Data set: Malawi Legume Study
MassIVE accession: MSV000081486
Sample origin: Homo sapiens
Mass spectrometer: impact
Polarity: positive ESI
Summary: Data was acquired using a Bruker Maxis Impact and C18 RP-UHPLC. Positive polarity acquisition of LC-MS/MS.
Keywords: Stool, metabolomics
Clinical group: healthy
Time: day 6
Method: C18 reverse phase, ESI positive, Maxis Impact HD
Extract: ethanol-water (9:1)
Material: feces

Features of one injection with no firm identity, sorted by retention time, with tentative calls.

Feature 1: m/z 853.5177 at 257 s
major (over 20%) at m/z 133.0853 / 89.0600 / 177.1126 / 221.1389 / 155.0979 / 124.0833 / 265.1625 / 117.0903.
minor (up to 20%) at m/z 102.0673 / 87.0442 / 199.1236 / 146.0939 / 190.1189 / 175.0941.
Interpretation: Fragments with one fitting formula: 89.0600 C4H9O2+, 87.0442 C4H7O2+. Commonly read as 89.0600 (polyethylene glycol unit), though other structures fit. No confident formula. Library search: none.

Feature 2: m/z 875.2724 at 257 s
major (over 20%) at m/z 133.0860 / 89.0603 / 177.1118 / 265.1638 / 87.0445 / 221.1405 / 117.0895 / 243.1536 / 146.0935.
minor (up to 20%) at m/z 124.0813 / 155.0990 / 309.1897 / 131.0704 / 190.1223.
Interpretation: Fragments with one fitting formula: 133.0860 C6H13O3+, 131.0704 C6H11O3+, 89.0603 C4H9O2+, 87.0445 C4H7O2+. Commonly read as 133.0860 (polyethylene glycol unit), 89.0603 (polyethylene glycol unit), though other structures fit. No confident formula. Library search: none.

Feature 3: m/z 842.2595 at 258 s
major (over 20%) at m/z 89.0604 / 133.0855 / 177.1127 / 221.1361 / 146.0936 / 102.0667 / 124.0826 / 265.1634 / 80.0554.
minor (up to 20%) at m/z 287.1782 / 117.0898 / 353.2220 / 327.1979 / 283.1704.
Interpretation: Fragments with one fitting formula: 89.0604 C4H9O2+. Commonly read as 89.0604 (polyethylene glycol unit), though other structures fit. No confident formula. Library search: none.

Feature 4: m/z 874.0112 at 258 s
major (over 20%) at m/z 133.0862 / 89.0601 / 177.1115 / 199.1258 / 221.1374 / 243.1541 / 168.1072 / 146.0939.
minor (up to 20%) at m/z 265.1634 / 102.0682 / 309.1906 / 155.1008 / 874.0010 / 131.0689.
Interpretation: Fragments with one fitting formula: 133.0862 C6H13O3+, 89.0601 C4H9O2+. Commonly read as 133.0862 (polyethylene glycol unit), 89.0601 (polyethylene glycol unit), though other structures fit. No confident formula. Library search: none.

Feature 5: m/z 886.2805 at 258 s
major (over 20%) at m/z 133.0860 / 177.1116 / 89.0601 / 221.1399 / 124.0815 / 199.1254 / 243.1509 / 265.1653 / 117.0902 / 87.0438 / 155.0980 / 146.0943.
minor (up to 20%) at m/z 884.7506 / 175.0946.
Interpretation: Fragments with one fitting formula: 133.0860 C6H13O3+, 89.0601 C4H9O2+, 87.0438 C4H7O2+. Commonly read as 133.0860 (polyethylene glycol unit), 89.0601 (polyethylene glycol unit), though other structures fit. No confident formula. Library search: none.

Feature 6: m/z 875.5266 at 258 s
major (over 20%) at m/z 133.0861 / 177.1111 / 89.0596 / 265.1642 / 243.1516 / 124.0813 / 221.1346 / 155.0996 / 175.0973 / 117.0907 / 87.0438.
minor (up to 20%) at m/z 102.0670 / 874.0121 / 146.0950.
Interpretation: Fragments with one fitting formula: 133.0861 C6H13O3+, 89.0596 C4H9O2+, 87.0438 C4H7O2+. Commonly read as 133.0861 (polyethylene glycol unit), 89.0596 (polyethylene glycol unit), though other structures fit. No confident formula. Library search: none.

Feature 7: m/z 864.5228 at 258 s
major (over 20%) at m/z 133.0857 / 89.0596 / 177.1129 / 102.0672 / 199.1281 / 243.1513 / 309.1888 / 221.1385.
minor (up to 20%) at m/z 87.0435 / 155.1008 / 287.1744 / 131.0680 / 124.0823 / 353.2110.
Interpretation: Fragments with one fitting formula: 89.0596 C4H9O2+, 87.0435 C4H7O2+. Commonly read as 89.0596 (polyethylene glycol unit), though other structures fit. No confident formula. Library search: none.

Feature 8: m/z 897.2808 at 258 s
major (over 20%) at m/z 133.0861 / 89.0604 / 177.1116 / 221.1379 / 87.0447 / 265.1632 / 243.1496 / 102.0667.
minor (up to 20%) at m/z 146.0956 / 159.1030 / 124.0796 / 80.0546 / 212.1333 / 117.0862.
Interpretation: Fragments with one fitting formula: 133.0861 C6H13O3+, 89.0604 C4H9O2+, 87.0447 C4H7O2+. Commonly read as 133.0861 (polyethylene glycol unit), 89.0604 (polyethylene glycol unit), though other structures fit. No confident formula. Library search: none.

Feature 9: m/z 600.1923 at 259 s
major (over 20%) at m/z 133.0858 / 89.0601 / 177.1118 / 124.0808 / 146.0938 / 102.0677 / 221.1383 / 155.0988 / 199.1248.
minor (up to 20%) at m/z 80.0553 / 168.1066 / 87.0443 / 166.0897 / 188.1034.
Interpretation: Fragments with one fitting formula: 89.0601 C4H9O2+, 87.0443 C4H7O2+. Commonly read as 89.0601 (polyethylene glycol unit), though other structures fit. No confident formula. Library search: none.

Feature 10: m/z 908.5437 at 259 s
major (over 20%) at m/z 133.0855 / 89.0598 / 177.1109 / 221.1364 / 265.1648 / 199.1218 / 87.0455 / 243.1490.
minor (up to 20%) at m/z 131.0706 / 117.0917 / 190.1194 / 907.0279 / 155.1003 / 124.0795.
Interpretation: Fragments with one fitting formula: 131.0706 C6H11O3+, 117.0917 C6H13O2+, 89.0598 C4H9O2+. Commonly read as 89.0598 (polyethylene glycol unit), though other structures fit. No confident formula. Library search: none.

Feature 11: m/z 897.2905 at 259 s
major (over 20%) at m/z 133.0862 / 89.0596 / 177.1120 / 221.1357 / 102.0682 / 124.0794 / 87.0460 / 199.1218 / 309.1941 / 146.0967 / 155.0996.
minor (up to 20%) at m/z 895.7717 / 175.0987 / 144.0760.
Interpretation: Fragments with one fitting formula: 146.0967 C10H12N+, 133.0862 C6H13O3+, 89.0596 C4H9O2+. Commonly read as 133.0862 (polyethylene glycol unit), 89.0596 (polyethylene glycol unit), though other structures fit. No confident formula. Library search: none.

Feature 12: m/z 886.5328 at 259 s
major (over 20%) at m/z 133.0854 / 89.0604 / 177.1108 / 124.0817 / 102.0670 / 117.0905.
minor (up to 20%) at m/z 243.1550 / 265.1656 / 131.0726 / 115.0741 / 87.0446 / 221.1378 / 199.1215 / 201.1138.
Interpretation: Fragments with one fitting formula: 89.0604 C4H9O2+, 87.0446 C4H7O2+. Commonly read as 89.0604 (polyethylene glycol unit), though other structures fit. No confident formula. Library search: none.

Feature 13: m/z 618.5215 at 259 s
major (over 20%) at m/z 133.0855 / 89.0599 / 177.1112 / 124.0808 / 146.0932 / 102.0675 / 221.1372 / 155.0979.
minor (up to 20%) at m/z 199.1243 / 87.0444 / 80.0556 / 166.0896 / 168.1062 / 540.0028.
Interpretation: Fragments with one fitting formula: 89.0599 C4H9O2+, 87.0444 C4H7O2+. Commonly read as 89.0599 (polyethylene glycol unit), though other structures fit. No confident formula. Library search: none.

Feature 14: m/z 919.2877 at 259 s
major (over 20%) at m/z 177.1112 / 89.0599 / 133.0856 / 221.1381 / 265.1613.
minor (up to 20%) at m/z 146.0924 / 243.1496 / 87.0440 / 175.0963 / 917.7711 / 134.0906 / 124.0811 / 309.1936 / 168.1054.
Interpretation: Fragments with one fitting formula: 146.0924 C5H12N3O2+, 89.0599 C4H9O2+, 87.0440 C4H7O2+. Commonly read as 89.0599 (polyethylene glycol unit), though other structures fit. No confident formula. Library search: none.

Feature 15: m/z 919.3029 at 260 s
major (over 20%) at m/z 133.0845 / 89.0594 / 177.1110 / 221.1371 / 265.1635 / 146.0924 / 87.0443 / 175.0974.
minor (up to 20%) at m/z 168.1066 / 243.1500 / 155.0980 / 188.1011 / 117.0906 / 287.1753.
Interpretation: Fragments with one fitting formula: 146.0924 C5H12N3O2+, 89.0594 C4H9O2+, 87.0443 C4H7O2+. Commonly read as 89.0594 (polyethylene glycol unit), though other structures fit. No confident formula. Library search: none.

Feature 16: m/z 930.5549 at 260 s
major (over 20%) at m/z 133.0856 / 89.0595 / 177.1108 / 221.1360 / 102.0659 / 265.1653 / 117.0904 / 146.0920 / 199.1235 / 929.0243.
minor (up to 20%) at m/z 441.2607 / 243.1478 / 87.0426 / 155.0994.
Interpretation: Fragments with one fitting formula: 146.0920 C5H12N3O2+, 102.0659 C3H8N3O+, 89.0595 C4H9O2+. Commonly read as 89.0595 (polyethylene glycol unit), though other structures fit. No confident formula. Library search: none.

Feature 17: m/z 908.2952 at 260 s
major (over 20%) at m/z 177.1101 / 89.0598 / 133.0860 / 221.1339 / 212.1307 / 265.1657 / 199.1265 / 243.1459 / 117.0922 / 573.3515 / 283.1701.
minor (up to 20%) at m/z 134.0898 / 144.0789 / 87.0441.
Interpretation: Fragments with one fitting formula: 133.0860 C6H13O3+, 89.0598 C4H9O2+, 87.0441 C4H7O2+. Commonly read as 133.0860 (polyethylene glycol unit), 89.0598 (polyethylene glycol unit), though other structures fit. No confident formula. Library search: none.

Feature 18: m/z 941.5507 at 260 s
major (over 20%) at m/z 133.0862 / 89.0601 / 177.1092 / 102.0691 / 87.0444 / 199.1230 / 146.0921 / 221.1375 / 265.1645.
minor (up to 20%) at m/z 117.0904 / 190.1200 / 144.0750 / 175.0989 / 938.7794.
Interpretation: Fragments with one fitting formula: 146.0921 C5H12N3O2+, 133.0862 C6H13O3+, 89.0601 C4H9O2+, 87.0444 C4H7O2+. Commonly read as 133.0862 (polyethylene glycol unit), 89.0601 (polyethylene glycol unit), though other structures fit. No confident formula. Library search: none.

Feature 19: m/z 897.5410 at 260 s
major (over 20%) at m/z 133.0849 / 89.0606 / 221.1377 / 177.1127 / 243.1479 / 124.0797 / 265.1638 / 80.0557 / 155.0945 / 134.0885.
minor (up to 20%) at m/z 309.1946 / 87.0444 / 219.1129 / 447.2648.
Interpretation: Fragments with one fitting formula: 87.0444 C4H7O2+. No confident formula. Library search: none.

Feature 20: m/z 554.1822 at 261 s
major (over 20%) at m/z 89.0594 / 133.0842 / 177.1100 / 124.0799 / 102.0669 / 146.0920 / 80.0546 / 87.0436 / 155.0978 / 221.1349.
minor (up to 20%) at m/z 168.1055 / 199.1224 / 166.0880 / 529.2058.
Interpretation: Fragments with one fitting formula: 146.0920 C5H12N3O2+, 89.0594 C4H9O2+, 87.0436 C4H7O2+. Commonly read as 89.0594 (polyethylene glycol unit), though other structures fit. No confident formula. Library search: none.

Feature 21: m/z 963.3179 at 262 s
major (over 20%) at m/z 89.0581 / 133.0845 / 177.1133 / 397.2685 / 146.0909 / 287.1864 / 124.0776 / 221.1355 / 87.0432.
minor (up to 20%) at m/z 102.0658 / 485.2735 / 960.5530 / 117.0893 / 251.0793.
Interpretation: Fragments with one fitting formula: 102.0658 C3H8N3O+. No confident formula. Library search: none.

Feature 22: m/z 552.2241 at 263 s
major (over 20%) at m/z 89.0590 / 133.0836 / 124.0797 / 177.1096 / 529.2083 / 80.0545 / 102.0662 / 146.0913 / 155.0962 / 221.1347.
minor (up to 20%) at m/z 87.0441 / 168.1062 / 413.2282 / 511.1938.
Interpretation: Fragments with one fitting formula: 102.0662 C3H8N3O+, 87.0441 C4H7O2+. No confident formula. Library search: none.

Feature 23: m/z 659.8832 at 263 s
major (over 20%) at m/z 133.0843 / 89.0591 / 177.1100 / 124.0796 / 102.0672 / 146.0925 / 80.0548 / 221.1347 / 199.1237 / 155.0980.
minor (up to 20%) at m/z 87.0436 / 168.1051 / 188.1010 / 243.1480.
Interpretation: Fragments with one fitting formula: 146.0925 C5H12N3O2+, 87.0436 C4H7O2+. No confident formula. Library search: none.

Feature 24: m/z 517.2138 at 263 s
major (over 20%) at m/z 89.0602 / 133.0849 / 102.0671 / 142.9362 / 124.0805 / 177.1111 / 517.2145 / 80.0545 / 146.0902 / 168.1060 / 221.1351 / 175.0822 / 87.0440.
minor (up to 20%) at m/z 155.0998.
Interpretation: Fragments with one fitting formula: 89.0602 C4H9O2+, 87.0440 C4H7O2+. Commonly read as 89.0602 (polyethylene glycol unit), though other structures fit. No confident formula. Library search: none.

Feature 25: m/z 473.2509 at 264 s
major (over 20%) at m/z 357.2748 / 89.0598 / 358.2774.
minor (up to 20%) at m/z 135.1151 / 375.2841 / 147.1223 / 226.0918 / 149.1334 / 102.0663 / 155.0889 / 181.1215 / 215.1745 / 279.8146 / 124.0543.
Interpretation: Fragments with one fitting formula: 149.1334 C11H17+, 102.0663 C3H8N3O+, 89.0598 C4H9O2+. Commonly read as 89.0598 (polyethylene glycol unit), though other structures fit. No confident formula. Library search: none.

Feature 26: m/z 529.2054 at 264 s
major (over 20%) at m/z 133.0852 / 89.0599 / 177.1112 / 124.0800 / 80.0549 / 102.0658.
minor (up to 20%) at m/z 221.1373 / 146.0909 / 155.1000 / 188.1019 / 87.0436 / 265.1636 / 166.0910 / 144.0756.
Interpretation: Fragments with one fitting formula: 102.0658 C3H8N3O+, 89.0599 C4H9O2+, 87.0436 C4H7O2+. Commonly read as 89.0599 (polyethylene glycol unit), though other structures fit. No confident formula. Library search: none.

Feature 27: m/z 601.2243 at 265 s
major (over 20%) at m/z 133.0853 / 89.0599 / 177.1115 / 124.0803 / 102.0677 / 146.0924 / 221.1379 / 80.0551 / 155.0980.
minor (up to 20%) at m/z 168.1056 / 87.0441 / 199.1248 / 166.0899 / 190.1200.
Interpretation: Fragments with one fitting formula: 146.0924 C5H12N3O2+, 89.0599 C4H9O2+, 87.0441 C4H7O2+. Commonly read as 89.0599 (polyethylene glycol unit), though other structures fit. No confident formula. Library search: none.

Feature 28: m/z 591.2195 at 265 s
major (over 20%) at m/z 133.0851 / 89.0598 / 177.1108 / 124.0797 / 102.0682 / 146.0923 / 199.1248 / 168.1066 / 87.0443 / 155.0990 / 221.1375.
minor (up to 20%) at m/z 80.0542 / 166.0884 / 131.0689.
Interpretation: Fragments with one fitting formula: 146.0923 C5H12N3O2+, 89.0598 C4H9O2+, 87.0443 C4H7O2+. Commonly read as 89.0598 (polyethylene glycol unit), though other structures fit. No confident formula. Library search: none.

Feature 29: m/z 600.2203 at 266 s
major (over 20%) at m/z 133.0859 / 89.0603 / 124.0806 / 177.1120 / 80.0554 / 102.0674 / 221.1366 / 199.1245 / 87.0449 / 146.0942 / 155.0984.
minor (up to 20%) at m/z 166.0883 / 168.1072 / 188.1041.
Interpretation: Fragments with one fitting formula: 133.0859 C6H13O3+, 89.0603 C4H9O2+. Commonly read as 133.0859 (polyethylene glycol unit), 89.0603 (polyethylene glycol unit), though other structures fit. No confident formula. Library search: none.
